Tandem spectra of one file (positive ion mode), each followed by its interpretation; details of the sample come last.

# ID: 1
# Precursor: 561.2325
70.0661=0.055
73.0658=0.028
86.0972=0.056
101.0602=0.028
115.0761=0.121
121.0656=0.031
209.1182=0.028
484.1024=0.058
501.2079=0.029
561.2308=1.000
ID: Low-mass fragments fit 121.0656 C8H9O+, 115.0761 C6H11O2+, 101.0602 C5H9O2+, 86.0972 C5H12N+, 73.0658 C4H9O+, 70.0661 C4H8N+. Possible markers: 86.0972 (leucine or isoleucine immonium), 70.0661 (proline immonium). Retention 5.1 min.

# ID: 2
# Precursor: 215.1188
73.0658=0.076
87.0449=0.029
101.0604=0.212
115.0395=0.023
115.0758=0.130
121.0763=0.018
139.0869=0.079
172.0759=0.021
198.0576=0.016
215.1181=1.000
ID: Low-mass fragments fit 121.0763 C7H9N2+, 73.0658 C4H9O+. Retention 5.2 min.

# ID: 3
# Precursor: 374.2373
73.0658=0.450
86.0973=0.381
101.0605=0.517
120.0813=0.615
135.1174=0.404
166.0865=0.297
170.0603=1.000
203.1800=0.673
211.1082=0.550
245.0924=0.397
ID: Low-mass fragments fit 135.1174 C10H15+, 120.0813 C8H10N+, 101.0605 C5H9O2+, 86.0973 C5H12N+. Possible markers: 120.0813 (phenylalanine immonium), 86.0973 (leucine or isoleucine immonium). Retention 5.2 min.

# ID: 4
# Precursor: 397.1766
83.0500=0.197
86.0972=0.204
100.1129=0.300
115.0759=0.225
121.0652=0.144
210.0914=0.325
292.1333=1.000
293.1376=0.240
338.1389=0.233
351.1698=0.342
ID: Low-mass fragments fit 121.0652 C8H9O+, 115.0759 C6H11O2+, 100.1129 C6H14N+, 86.0972 C5H12N+, 83.0500 C5H7O+. Possible markers: 86.0972 (leucine or isoleucine immonium). Retention 5.2 min.

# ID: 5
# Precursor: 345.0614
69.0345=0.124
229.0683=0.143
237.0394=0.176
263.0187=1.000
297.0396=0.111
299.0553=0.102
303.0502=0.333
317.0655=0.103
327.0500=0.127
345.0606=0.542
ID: Ranked ion formulas (unconfirmed): C17H13O8+, score 0.86. Under C17H13O8+: fragments: 327.0500 C17H11O7+, 317.0655 C16H13O7+, 303.0502 C15H11O7+, 299.0553 C16H11O6+, 297.0396 C16H9O6+, 263.0187 C12H7O7+, 237.0394 C11H9O6+, 69.0345 C4H5O+. Retention 5.2 min.

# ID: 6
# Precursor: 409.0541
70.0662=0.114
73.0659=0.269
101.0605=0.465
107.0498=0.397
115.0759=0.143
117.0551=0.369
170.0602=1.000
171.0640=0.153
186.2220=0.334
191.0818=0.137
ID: Low-mass fragments fit 117.0551 C5H9O3+, 115.0759 C6H11O2+, 107.0498 C7H7O+, 101.0605 C5H9O2+. Retention 5.2 min.

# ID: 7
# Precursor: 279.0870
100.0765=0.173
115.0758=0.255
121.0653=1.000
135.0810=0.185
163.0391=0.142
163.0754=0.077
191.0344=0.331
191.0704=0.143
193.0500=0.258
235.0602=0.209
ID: Low-mass fragments fit 135.0810 C9H11O+, 121.0653 C8H9O+, 115.0758 C6H11O2+, 100.0765 C5H10NO+. Retention 5.3 min.

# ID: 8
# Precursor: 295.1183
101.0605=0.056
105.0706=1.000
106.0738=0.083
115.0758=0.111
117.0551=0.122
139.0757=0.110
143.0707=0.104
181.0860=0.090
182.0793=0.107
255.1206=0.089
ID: Low-mass fragments fit 143.0707 C7H11O3+, 117.0551 C5H9O3+, 115.0758 C6H11O2+, 105.0706 C8H9+, 101.0605 C5H9O2+. Ranked ion formulas (unconfirmed): C15H19O6+, score 0.32. Retention 5.3 min.

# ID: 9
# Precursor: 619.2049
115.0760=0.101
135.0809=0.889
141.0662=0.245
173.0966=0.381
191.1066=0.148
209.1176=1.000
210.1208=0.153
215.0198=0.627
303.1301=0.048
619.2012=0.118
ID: Low-mass fragments fit 141.0662 C6H9N2O2+, 135.0809 C9H11O+, 115.0760 C6H11O2+. Retention 5.3 min.

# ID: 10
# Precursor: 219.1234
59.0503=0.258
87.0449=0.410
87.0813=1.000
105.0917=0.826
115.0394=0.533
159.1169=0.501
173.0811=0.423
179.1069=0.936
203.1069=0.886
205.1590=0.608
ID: Precursor loses C2H6O to 173.0811, C5H8O4 to 87.0813. Low-mass fragments fit 115.0394 C5H7O3+, 105.0917 C5H13O2+, 87.0813 C5H11O+, 87.0449 C4H7O2+. Retention 5.3 min.

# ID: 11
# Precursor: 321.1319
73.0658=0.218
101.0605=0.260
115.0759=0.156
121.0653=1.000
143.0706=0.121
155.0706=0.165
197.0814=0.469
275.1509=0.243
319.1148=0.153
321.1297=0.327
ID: Low-mass fragments fit 143.0706 C7H11O3+, 121.0653 C8H9O+, 115.0759 C6H11O2+, 101.0605 C5H9O2+. Retention 5.3 min.

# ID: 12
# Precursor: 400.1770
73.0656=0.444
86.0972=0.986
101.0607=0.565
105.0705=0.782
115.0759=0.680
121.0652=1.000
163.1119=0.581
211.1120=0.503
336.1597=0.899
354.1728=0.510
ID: Precursor loses CH2O2 to 354.1728. Low-mass fragments fit 121.0652 C8H9O+, 115.0759 C6H11O2+, 105.0705 C8H9+, 101.0607 C5H9O2+, 86.0972 C5H12N+, 73.0656 C4H9O+. Possible markers: 86.0972 (leucine or isoleucine immonium). Ranked ion formulas (unconfirmed): C22H26NO6+, score 0.37. Retention 5.4 min.

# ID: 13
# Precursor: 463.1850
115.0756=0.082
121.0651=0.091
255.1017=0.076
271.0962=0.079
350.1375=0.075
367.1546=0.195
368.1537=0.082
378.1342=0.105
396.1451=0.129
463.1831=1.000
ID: [M+Na]+ of C24H28N2O6, probably Diferuloyl putrescine, COc1cc(C=CC(=O)NCCCCNC(=O)C=Cc2ccc(O)c(OC)c2)ccc1O. This ion alone may not settle the call. (p = 0.73). Retention 5.4 min.
Fragment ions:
  463.1831 = precursor
  396.1451 = C22H22NO6+ (C2H6NNa lost)
  378.1342 = C22H20NO5+ (C2H8NNaO lost)
  368.1537 = C24H20N2O2+•
  367.1546 = C22H23O5+ (C2H5N2NaO lost)
  350.1375 = C19H21NNaO4+ (C5H7NO2 lost)
  255.1017 = C16H15O3+
  121.0651 = C8H9O+
  115.0756 = C6H11O2+

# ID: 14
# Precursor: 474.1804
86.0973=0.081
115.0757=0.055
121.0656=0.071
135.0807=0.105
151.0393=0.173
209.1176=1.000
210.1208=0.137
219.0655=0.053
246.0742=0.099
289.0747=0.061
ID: Low-mass fragments fit 121.0656 C8H9O+, 115.0757 C6H11O2+, 86.0973 C5H12N+. Retention 5.4 min.

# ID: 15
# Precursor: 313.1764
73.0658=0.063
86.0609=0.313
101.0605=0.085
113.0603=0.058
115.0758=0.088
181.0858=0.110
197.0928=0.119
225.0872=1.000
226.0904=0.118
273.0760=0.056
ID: Ranked ion formulas (unconfirmed): C15H25N2O5+, score 0.62. If right, neutral C15H24N2O5, [M+H]+. Under C15H25N2O5+: main product ions: 225.0872 C10H13N2O4+, 197.0928 C9H13N2O3+, 181.0858 C10H13O3+, 115.0758 C6H11O2+, 113.0603 C6H9O2+, 101.0605 C5H9O2+, 86.0609 C4H8NO+, 73.0658 C4H9O+. Retention 5.4 min.

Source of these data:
Organism: Fusarium fujikuroi
MS platform: Q Exactive
Study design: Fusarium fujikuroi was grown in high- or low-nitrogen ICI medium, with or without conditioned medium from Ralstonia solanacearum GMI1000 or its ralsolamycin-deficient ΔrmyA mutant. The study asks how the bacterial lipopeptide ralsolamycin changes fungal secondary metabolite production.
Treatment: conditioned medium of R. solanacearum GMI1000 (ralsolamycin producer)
Medium: low-nitrogen ICI medium (6 mM NH4NO3)
Material: culture extract
Title: Fusarium
